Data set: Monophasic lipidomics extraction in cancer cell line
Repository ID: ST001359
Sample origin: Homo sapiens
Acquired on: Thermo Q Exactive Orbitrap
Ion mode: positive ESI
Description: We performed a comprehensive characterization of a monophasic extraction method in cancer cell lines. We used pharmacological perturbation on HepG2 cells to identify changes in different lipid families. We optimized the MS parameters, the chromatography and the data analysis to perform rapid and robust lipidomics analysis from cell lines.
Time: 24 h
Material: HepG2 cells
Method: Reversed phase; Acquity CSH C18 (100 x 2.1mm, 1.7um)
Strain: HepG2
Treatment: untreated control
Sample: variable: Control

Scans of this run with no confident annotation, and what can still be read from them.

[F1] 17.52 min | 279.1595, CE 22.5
**>40%** 149.0233 [C8H5O3+]
**<10%** 57.0702 / 205.0858
Call: C16H23O4+; most likely C16H22O4 as [M+H]+. No structure assigned. Class: Benzene and substituted derivatives. (p = 0.72).
Structure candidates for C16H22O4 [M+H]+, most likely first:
  Dibutyl phthalate, CCCCOC(=O)c1ccccc1C(=O)OCCCC, p=44%
  Diisobutyl phthalate, CC(C)COC(=O)c1ccccc1C(=O)OCC(C)C, p=7%
  Butyl isobutyl phthalate, CCCCOC(=O)c1ccccc1C(=O)OCC(C)C, p=6%
  Octyl hydrogen phthalate, CCCCCCCCOC(=O)c1ccccc1C(=O)O, p=4%
  not listed, p=39%

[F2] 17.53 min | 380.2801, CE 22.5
**>40%** 102.1277 [C6H16N+]
Call: Best ion formula, uncertain: C22H38NO4+. A better scan would help confirm this. (p = 0.82)

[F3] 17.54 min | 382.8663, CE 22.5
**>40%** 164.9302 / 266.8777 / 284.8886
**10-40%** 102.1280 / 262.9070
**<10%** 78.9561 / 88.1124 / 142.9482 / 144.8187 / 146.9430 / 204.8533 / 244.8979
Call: Likely inorganic or metal-containing ion. (p = 0.80)
